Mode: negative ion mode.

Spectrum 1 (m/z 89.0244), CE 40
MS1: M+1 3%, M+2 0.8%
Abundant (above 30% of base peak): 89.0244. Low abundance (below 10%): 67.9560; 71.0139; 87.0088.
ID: Precursor loses H2O to 71.0139. Ion C3H5O3-, likely [M-H]- of C3H6O3; structure open. tR 441 s.

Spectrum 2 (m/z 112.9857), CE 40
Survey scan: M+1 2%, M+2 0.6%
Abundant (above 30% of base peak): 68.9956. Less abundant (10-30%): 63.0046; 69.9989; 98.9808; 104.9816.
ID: Precursor loses CO2 to 68.9956. [M-H]- of C2HF3O2; best candidate, uncertain: Trifluoroacetic acid, O=C(O)C(F)(F)F. tR 438 s.
Ranked candidates for C2HF3O2 [M-H]-: Trifluoroacetic acid, O=C(O)C(F)(F)F 0.60 | 2,2-difluoro-2-hydroxyacetyl fluoride, O=C(F)C(O)(F)F 0.11 | 3,3,4-trifluorodioxetane, FC1OOC1(F)F 0.05 | something else 0.24

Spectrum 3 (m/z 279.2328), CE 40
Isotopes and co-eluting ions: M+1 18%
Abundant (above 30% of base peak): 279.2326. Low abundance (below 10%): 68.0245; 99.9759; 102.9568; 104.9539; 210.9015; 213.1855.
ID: Best ion formula, uncertain: C18H31O2-. tR 450 s.

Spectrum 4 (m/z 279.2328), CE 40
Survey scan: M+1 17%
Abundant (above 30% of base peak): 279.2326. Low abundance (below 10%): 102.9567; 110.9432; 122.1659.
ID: Best ion formula, uncertain: C18H31O2-. tR 443 s.

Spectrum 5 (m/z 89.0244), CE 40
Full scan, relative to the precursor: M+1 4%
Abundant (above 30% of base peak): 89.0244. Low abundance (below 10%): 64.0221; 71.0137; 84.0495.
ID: Precursor loses H2O to 71.0137. Ion C3H5O3-, likely [M-H]- of C3H6O3; structure open. tR 454 s.

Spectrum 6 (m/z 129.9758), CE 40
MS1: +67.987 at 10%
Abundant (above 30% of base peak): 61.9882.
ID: Reads as inorganic or metal-containing ion. This scan alone may not settle the call. tR 450 s.

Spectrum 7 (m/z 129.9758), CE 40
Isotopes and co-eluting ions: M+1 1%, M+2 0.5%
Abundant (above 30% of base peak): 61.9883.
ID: Reads as inorganic or metal-containing ion. This scan alone may not settle the call. tR 426 s.

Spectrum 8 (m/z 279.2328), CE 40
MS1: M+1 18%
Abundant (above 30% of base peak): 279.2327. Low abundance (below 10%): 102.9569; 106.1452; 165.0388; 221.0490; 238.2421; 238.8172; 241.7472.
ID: Best ion formula, uncertain: C18H31O2-. tR 440 s.

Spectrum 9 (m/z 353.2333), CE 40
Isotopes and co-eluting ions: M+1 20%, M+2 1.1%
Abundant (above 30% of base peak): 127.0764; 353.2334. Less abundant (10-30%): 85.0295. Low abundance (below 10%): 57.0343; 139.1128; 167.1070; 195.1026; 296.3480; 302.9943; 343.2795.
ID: Tentatively the lipid FA 20:3;O3 (C20H34O5, [M-H]-). tR 456 s.

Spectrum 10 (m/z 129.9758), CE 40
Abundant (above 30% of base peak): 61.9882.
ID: Reads as inorganic or metal-containing ion. This scan alone may not settle the call. tR 429 s.

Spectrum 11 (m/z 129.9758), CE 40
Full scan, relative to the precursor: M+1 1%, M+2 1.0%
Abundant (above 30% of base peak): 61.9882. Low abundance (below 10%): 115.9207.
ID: Reads as inorganic or metal-containing ion. This scan alone may not settle the call. tR 433 s.

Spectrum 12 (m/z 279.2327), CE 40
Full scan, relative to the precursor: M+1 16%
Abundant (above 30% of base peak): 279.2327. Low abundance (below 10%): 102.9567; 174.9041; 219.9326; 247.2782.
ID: Best ion formula, uncertain: C18H31O2-. tR 447 s.

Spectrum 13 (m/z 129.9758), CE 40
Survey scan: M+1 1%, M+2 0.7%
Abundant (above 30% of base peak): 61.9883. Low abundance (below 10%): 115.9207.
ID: Reads as inorganic or metal-containing ion. This scan alone may not settle the call. tR 436 s.

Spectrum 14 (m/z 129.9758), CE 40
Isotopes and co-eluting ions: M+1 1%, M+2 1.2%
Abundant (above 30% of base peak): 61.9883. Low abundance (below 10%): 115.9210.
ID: Reads as inorganic or metal-containing ion. This scan alone may not settle the call. tR 422 s.

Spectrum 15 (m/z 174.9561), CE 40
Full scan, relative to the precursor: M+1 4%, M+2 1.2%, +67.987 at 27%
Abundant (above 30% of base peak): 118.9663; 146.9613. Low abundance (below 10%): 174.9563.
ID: Reads as inorganic or metal-containing ion. This scan alone may not settle the call. tR 432 s.

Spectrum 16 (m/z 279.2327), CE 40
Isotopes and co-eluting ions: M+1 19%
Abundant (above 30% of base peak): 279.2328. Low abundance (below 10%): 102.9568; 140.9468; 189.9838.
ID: Best ion formula, uncertain: C18H31O2-. tR 421 s.

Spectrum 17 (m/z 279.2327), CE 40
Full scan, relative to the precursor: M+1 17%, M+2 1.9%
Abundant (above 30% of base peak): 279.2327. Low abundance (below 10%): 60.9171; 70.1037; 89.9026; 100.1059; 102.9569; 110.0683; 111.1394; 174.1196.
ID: Best ion formula, uncertain: C18H31O2-. tR 425 s.

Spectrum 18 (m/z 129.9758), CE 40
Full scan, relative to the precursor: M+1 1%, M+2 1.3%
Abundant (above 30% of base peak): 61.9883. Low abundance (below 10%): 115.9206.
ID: Reads as inorganic or metal-containing ion. This scan alone may not settle the call. tR 454 s.

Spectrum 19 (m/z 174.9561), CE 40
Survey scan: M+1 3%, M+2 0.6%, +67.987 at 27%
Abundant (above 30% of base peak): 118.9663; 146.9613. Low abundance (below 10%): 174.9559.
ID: Reads as inorganic or metal-containing ion. tR 449 s.

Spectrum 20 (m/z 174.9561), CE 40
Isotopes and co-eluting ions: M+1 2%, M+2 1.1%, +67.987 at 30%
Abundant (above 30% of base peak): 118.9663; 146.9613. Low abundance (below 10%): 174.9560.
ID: Reads as inorganic or metal-containing ion. This scan alone may not settle the call. tR 453 s.

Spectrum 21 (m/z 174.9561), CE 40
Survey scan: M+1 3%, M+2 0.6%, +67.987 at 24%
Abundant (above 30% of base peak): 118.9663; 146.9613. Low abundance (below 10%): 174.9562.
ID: Reads as inorganic or metal-containing ion. This scan alone may not settle the call. tR 446 s.

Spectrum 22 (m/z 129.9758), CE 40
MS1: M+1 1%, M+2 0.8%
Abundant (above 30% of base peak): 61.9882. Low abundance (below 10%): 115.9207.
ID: Reads as inorganic or metal-containing ion. This scan alone may not settle the call. tR 446 s.

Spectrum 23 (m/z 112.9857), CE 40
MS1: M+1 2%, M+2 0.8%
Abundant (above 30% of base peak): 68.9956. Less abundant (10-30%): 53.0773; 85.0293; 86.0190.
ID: Precursor loses CO2 to 68.9956. [M-H]- of C2HF3O2; best candidate, uncertain: Trifluoroacetic acid, O=C(O)C(F)(F)F. Class: Carboxylic acids and derivatives. tR 442 s.
Ranked candidates for C2HF3O2 [M-H]-: Trifluoroacetic acid, O=C(O)C(F)(F)F 0.60 | 2,2-difluoro-2-hydroxyacetyl fluoride, O=C(F)C(O)(F)F 0.12 | 3,3,4-trifluorodioxetane, FC1OOC1(F)F 0.05 | something else 0.23

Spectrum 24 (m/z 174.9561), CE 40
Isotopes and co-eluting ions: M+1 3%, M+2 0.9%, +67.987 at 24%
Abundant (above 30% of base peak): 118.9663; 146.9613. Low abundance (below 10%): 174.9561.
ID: Reads as inorganic or metal-containing ion. This scan alone may not settle the call. tR 439 s.

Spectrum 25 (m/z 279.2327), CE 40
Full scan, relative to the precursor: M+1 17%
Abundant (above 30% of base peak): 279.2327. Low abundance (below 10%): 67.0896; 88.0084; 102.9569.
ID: Best ion formula, uncertain: C18H31O2-. tR 436 s.

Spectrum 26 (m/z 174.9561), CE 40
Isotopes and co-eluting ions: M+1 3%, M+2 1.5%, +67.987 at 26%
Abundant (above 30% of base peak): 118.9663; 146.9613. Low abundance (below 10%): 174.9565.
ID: Reads as inorganic or metal-containing ion. tR 429 s.

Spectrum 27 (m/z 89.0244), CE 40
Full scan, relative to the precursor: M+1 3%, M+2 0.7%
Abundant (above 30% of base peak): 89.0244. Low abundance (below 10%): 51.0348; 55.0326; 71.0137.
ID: Precursor loses H2O to 71.0137. Ion C3H5O3-, likely [M-H]- of C3H6O3; structure open. tR 427 s.

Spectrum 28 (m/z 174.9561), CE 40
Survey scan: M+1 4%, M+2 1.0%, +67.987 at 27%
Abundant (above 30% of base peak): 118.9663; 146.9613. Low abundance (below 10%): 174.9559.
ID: Reads as inorganic or metal-containing ion. tR 419 s.

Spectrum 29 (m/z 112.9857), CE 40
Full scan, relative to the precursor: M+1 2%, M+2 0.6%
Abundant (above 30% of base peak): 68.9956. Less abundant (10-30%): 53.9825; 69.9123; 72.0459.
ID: Precursor loses CO2 to 68.9956. [M-H]- of C2HF3O2; best candidate, uncertain: Trifluoroacetic acid, O=C(O)C(F)(F)F. tR 422 s.
Ranked candidates for C2HF3O2 [M-H]-: Trifluoroacetic acid, O=C(O)C(F)(F)F 0.58 | 2,2-difluoro-2-hydroxyacetyl fluoride, O=C(F)C(O)(F)F 0.12 | 3,3,4-trifluorodioxetane, FC1OOC1(F)F 0.05 | something else 0.25

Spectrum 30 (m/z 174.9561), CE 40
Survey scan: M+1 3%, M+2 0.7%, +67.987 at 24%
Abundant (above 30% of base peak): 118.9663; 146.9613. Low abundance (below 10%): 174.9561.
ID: Reads as inorganic or metal-containing ion. tR 425 s.

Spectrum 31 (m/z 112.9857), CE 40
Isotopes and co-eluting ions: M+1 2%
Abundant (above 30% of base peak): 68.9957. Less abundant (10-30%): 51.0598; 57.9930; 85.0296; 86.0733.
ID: Precursor loses CO2 to 68.9957. [M-H]- of C2HF3O2; best candidate, uncertain: Trifluoroacetic acid, O=C(O)C(F)(F)F. tR 432 s.
Ranked candidates for C2HF3O2 [M-H]-: Trifluoroacetic acid, O=C(O)C(F)(F)F 0.51 | 2,2-difluoro-2-hydroxyacetyl fluoride, O=C(F)C(O)(F)F 0.12 | 3,3,4-trifluorodioxetane, FC1OOC1(F)F 0.04 | something else 0.33

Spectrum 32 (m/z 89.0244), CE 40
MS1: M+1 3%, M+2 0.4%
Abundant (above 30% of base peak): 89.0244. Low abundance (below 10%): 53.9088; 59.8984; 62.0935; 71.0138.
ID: Precursor loses H2O to 71.0138. Ion C3H5O3-, likely [M-H]- of C3H6O3; structure open. tR 451 s.

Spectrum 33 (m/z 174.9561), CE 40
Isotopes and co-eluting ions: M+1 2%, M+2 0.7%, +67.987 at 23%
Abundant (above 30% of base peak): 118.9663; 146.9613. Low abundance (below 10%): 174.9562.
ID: Reads as inorganic or metal-containing ion. tR 435 s.

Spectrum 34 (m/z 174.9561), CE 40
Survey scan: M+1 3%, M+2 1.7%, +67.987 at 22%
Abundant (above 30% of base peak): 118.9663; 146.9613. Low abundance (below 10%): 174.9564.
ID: Likely calcium adduct ion: CaC3H3O6-. This scan alone may not settle the call. tR 442 s.

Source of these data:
Species: Mus musculus
Mass spectrometer: Thermo Q Exactive HF hybrid Orbitrap
Treatment: cold exposure 4 C
Material: brown adipose tissue
Genotype: wild type
Method: negative mode, BEH C18
Time: 2 days
Title: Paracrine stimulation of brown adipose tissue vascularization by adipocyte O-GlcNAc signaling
